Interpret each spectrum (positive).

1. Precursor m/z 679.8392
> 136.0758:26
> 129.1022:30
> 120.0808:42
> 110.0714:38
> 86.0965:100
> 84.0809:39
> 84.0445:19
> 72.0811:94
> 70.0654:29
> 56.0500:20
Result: Fragments with one fitting formula: 136.0758 C8H10NO+, 129.1022 C6H13N2O+, 120.0808 C8H10N+, 110.0714 C5H8N3+, 86.0965 C5H12N+, 84.0809 C5H10N+, 84.0445 C4H6NO+, 72.0811 C4H10N+, 70.0654 C4H8N+, 56.0500 C3H6N+. Commonly read as 136.0758 (tyrosine immonium), 120.0808 (phenylalanine immonium), 110.0714 (histidine immonium), though other structures fit. Observed at 278 s.

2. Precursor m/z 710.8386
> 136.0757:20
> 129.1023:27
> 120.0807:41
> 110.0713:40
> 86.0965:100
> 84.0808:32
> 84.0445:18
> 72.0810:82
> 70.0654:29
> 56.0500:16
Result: Fragments with one fitting formula: 136.0757 C8H10NO+, 129.1023 C6H13N2O+, 120.0807 C8H10N+, 110.0713 C5H8N3+, 86.0965 C5H12N+, 84.0808 C5H10N+, 84.0445 C4H6NO+, 72.0810 C4H10N+, 70.0654 C4H8N+, 56.0500 C3H6N+. Commonly read as 136.0757 (tyrosine immonium), 120.0807 (phenylalanine immonium), 110.0713 (histidine immonium), though other structures fit. Observed at 279 s.

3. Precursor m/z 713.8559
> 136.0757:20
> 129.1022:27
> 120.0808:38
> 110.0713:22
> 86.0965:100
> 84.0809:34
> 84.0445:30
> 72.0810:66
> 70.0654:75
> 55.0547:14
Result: Fragments with one fitting formula: 136.0757 C8H10NO+, 129.1022 C6H13N2O+, 120.0808 C8H10N+, 110.0713 C5H8N3+, 86.0965 C5H12N+, 84.0809 C5H10N+, 84.0445 C4H6NO+, 72.0810 C4H10N+, 70.0654 C4H8N+, 55.0547 C4H7+. Commonly read as 136.0757 (tyrosine immonium), 120.0808 (phenylalanine immonium), 110.0713 (histidine immonium), though other structures fit. Observed at 280 s.

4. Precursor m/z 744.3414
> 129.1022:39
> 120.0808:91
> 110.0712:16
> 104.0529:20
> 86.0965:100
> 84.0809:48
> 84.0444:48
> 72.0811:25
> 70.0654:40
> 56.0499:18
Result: Fragments with one fitting formula: 129.1022 C6H13N2O+, 120.0808 C8H10N+, 110.0712 C5H8N3+, 86.0965 C5H12N+, 84.0809 C5H10N+, 84.0444 C4H6NO+, 72.0811 C4H10N+, 70.0654 C4H8N+, 56.0499 C3H6N+. Commonly read as 120.0808 (phenylalanine immonium), 110.0712 (histidine immonium), 86.0965 (leucine or isoleucine immonium), though other structures fit. Observed at 245 s.

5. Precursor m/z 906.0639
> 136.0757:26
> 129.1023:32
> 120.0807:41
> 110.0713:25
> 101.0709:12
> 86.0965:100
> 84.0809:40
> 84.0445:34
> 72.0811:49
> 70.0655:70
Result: Fragments with one fitting formula: 136.0757 C8H10NO+, 129.1023 C6H13N2O+, 120.0807 C8H10N+, 110.0713 C5H8N3+, 101.0709 C4H9N2O+, 86.0965 C5H12N+, 84.0809 C5H10N+, 84.0445 C4H6NO+, 72.0811 C4H10N+, 70.0655 C4H8N+. Commonly read as 136.0757 (tyrosine immonium), 120.0807 (phenylalanine immonium), 110.0713 (histidine immonium), though other structures fit. Observed at 293 s.

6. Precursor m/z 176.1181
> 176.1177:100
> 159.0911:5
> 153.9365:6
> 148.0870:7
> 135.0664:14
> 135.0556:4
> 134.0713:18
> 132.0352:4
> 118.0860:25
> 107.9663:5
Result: Tentative composition C10H14N3+. Observed at 415 s.

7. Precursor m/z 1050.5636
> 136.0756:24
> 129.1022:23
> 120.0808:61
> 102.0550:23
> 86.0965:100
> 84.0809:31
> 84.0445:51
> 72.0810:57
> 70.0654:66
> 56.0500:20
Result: Fragments with one fitting formula: 136.0756 C8H10NO+, 129.1022 C6H13N2O+, 120.0808 C8H10N+, 102.0550 C4H8NO2+, 86.0965 C5H12N+, 84.0809 C5H10N+, 84.0445 C4H6NO+, 72.0810 C4H10N+, 70.0654 C4H8N+, 56.0500 C3H6N+. Commonly read as 136.0756 (tyrosine immonium), 120.0808 (phenylalanine immonium), 86.0965 (leucine or isoleucine immonium), though other structures fit. Observed at 287 s.

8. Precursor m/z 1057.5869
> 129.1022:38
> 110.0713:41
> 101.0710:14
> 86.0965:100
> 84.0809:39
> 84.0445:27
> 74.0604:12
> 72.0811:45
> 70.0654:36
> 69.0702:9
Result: Fragments with one fitting formula: 129.1022 C6H13N2O+, 110.0713 C5H8N3+, 101.0710 C4H9N2O+, 86.0965 C5H12N+, 84.0809 C5H10N+, 84.0445 C4H6NO+, 74.0604 C3H8NO+, 72.0811 C4H10N+, 70.0654 C4H8N+, 69.0702 C5H9+. Commonly read as 110.0713 (histidine immonium), 86.0965 (leucine or isoleucine immonium), 84.0809 (lysine or pipecolate immonium), though other structures fit. Observed at 211 s.

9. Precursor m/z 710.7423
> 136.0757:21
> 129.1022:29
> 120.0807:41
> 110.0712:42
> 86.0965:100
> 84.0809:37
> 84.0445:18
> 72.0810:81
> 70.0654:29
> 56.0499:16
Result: Fragments with one fitting formula: 136.0757 C8H10NO+, 129.1022 C6H13N2O+, 120.0807 C8H10N+, 110.0712 C5H8N3+, 86.0965 C5H12N+, 84.0809 C5H10N+, 84.0445 C4H6NO+, 72.0810 C4H10N+, 70.0654 C4H8N+, 56.0499 C3H6N+. Commonly read as 136.0757 (tyrosine immonium), 120.0807 (phenylalanine immonium), 110.0712 (histidine immonium), though other structures fit. Observed at 280 s.

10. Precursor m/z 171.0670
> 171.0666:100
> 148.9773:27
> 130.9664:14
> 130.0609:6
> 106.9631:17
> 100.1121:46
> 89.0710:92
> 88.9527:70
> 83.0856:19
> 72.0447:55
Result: Fragments with one fitting formula: 83.0856 C6H11+. Observed at 436 s.

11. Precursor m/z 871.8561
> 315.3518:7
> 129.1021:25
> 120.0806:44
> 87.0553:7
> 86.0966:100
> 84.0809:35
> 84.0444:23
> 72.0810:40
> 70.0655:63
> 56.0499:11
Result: Fragments with one fitting formula: 129.1021 C6H13N2O+, 120.0806 C8H10N+, 87.0553 C3H7N2O+, 86.0966 C5H12N+, 84.0809 C5H10N+, 84.0444 C4H6NO+, 72.0810 C4H10N+, 70.0655 C4H8N+, 56.0499 C3H6N+. Commonly read as 120.0806 (phenylalanine immonium), 86.0966 (leucine or isoleucine immonium), 84.0809 (lysine or pipecolate immonium), though other structures fit. Observed at 339 s.

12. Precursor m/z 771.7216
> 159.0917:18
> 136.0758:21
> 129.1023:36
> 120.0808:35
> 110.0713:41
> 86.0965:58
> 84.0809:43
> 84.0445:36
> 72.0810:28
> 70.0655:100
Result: Fragments with one fitting formula: 159.0917 C10H11N2+, 136.0758 C8H10NO+, 129.1023 C6H13N2O+, 120.0808 C8H10N+, 110.0713 C5H8N3+, 86.0965 C5H12N+, 84.0809 C5H10N+, 84.0445 C4H6NO+, 72.0810 C4H10N+, 70.0655 C4H8N+. Commonly read as 159.0917 (tryptophan immonium), 136.0758 (tyrosine immonium), 120.0808 (phenylalanine immonium), though other structures fit. Observed at 275 s.

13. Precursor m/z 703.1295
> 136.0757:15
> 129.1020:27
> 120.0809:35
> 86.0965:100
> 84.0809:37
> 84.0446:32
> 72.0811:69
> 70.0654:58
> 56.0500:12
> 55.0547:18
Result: Fragments with one fitting formula: 136.0757 C8H10NO+, 129.1020 C6H13N2O+, 120.0809 C8H10N+, 86.0965 C5H12N+, 84.0809 C5H10N+, 84.0446 C4H6NO+, 72.0811 C4H10N+, 70.0654 C4H8N+, 56.0500 C3H6N+, 55.0547 C4H7+. Commonly read as 120.0809 (phenylalanine immonium), 86.0965 (leucine or isoleucine immonium), 84.0809 (lysine or pipecolate immonium), though other structures fit. Ranked ion formulas (unconfirmed): C23H31N2O23+ (score 0.13, explains 98%). Observed at 281 s.

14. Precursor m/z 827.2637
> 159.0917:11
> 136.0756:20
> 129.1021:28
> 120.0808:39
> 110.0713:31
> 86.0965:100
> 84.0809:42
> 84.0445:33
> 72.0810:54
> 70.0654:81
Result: Fragments with one fitting formula: 159.0917 C10H11N2+, 136.0756 C8H10NO+, 129.1021 C6H13N2O+, 120.0808 C8H10N+, 110.0713 C5H8N3+, 86.0965 C5H12N+, 84.0809 C5H10N+, 84.0445 C4H6NO+, 72.0810 C4H10N+, 70.0654 C4H8N+. Commonly read as 136.0756 (tyrosine immonium), 120.0808 (phenylalanine immonium), 110.0713 (histidine immonium), though other structures fit. Observed at 283 s.

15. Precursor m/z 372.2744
> 355.2643:26
> 319.2274:32 "C20H31O3+"
> 301.2165:100 "C20H29O2+"
> 283.2053:31 "C20H27O+"
> 199.1121:13 "C14H15O+"
> 185.1329:14 "C14H17+"
> 157.1022:15
> 131.0857:28 "C10H11+"
> 90.9769:16
> 87.0441:16 "C4H7O2+"
Result: Likely dinoprost, CCCCCC(O)C=CC1C(O)CC(O)C1CC=CCCCC(=O)O or a close isomer (C20H34O5, [M+NH4]+). Class: Fatty Acyls. Observed at 264 s.
Structure candidates for C20H34O5 [M+NH4]+, most likely first: dinoprost, CCCCCC(O)C=CC1C(O)CC(O)C1CC=CCCCC(=O)O (39%) | CCCCCC(O)C=CC1CC(O)CC1(O)CC=CCCCC(=O)O (11%) | 5-F2c-IsoP, CCCCCC=CCC1C(O)CC(O)C1C=CC(O)CCCC(=O)O (10%) | CCCCC=CCC1C(O)CC(O)C1C=CC(O)CCCCC(=O)O (5%) | other (35%)

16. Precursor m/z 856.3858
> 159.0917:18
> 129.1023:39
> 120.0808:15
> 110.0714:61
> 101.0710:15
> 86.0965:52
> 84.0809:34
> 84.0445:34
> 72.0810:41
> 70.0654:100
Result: Fragments with one fitting formula: 159.0917 C10H11N2+, 129.1023 C6H13N2O+, 120.0808 C8H10N+, 110.0714 C5H8N3+, 101.0710 C4H9N2O+, 86.0965 C5H12N+, 84.0809 C5H10N+, 84.0445 C4H6NO+, 72.0810 C4H10N+, 70.0654 C4H8N+. Commonly read as 159.0917 (tryptophan immonium), 120.0808 (phenylalanine immonium), 110.0714 (histidine immonium), though other structures fit. Observed at 238 s.

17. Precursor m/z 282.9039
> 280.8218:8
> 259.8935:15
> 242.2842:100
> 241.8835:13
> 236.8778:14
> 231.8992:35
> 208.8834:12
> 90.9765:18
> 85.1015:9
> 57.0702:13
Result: Fragments with one fitting formula: 57.0702 C4H9+. Observed at 407 s.
